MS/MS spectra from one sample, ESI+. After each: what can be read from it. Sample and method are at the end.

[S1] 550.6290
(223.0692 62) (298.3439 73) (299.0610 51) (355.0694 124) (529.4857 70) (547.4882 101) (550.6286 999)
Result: Likely siloxane background ion. (p = 0.95). Elutes at 522 s.

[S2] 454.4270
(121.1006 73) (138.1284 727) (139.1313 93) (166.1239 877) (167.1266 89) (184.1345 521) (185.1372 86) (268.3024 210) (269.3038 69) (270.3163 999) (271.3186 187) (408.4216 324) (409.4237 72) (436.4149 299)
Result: [M+H]+ of C28H55NO3; a weak lead is 10-(octadecylamino)-10-oxodecanoic acid, CCCCCCCCCCCCCCCCCCNC(=O)CCCCCCCCC(=O)O or something close to it. (p = 0.69). Elutes at 552 s.
Assigned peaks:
- 121.1006 C9H13+
- 138.1284 C9H16N+
- 166.1239 C10H16NO+
- 184.1345 C10H18NO2+
- 270.3163 C18H40N+ loss of C10H16O3
- 408.4216 C27H54NO+ loss of CH2O2
- 436.4149 C28H54NO2+ loss of H2O
Candidates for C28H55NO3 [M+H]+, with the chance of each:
- 0.69 10-(octadecylamino)-10-oxodecanoic acid, CCCCCCCCCCCCCCCCCCNC(=O)CCCCCCCCC(=O)O
- 0.31 not listed

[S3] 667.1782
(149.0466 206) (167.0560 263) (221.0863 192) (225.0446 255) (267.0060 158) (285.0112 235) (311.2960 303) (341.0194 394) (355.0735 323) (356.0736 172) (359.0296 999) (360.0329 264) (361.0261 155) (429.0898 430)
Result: Likely siloxane background ion. (p = 0.95). Elutes at 568 s.

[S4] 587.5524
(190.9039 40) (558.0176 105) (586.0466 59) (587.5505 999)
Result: Likely inorganic or metal-containing ion. A better scan would help confirm this. (p = 0.78). Elutes at 581 s.

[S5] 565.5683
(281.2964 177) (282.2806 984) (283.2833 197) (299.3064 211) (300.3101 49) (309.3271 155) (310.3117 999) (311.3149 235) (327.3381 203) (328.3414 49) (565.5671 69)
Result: [M+H]+ of C36H72N2O2; probably N-[2-(hexadecanoylamino)ethyl]octadecanamide, CCCCCCCCCCCCCCCCCC(=O)NCCNC(=O)CCCCCCCCCCCCCCC or a near isomer. (p = 0.73). Elutes at 588 s.
Assigned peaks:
- 281.2964 C18H37N2+
- 282.2806 C18H36NO+
- 299.3064 C18H39N2O+
- 309.3271 C20H41N2+
- 310.3117 C20H40NO+
- 327.3381 C20H43N2O+
- 565.5671 precursor
Candidates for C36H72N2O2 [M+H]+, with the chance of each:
- 0.73 N-[2-(hexadecanoylamino)ethyl]octadecanamide, CCCCCCCCCCCCCCCCCC(=O)NCCNC(=O)CCCCCCCCCCCCCCC
- 0.27 not listed

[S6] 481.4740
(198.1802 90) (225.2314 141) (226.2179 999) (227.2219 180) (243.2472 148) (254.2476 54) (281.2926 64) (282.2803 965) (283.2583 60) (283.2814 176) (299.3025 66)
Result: Ranked ion formulas (unconfirmed): C30H61N2O2+, score 0.42. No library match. Elutes at 599 s.

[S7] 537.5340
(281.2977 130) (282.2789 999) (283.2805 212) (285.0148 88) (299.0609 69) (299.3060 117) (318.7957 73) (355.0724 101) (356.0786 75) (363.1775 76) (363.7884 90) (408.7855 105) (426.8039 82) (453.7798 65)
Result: [M+H]+ of C34H68N2O2; a weak lead is N-[2-(hexadecanoylamino)ethyl]hexadecanamide, CCCCCCCCCCCCCCCC(=O)NCCNC(=O)CCCCCCCCCCCCCCC or something close to it. (p = 0.62). Elutes at 601 s.
Assigned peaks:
- 282.2789 C18H36NO+
- 299.3060 C18H39N2O+
Candidates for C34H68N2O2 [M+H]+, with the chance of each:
- 0.62 N-[2-(hexadecanoylamino)ethyl]hexadecanamide, CCCCCCCCCCCCCCCC(=O)NCCNC(=O)CCCCCCCCCCCCCCC
- 0.38 not listed

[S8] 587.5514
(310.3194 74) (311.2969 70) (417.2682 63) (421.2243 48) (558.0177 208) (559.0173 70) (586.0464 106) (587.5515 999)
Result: The ion is C36H72N2NaO2+. Another ion of the same compound would help confirm this. Elutes at 616 s.

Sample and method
Sample origin: Acinonyx jubatus
Acquired on: maXis
Study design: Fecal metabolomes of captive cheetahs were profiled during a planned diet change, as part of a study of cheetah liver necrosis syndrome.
Treatment: diet transition phase 2
Extract: 50% methanol
Material: feces
Method: C18 UHPLC, maXis Q-TOF, positive mode
Data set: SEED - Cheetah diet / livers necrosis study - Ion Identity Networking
Keywords: cheetah, liver, diet, food, fecal
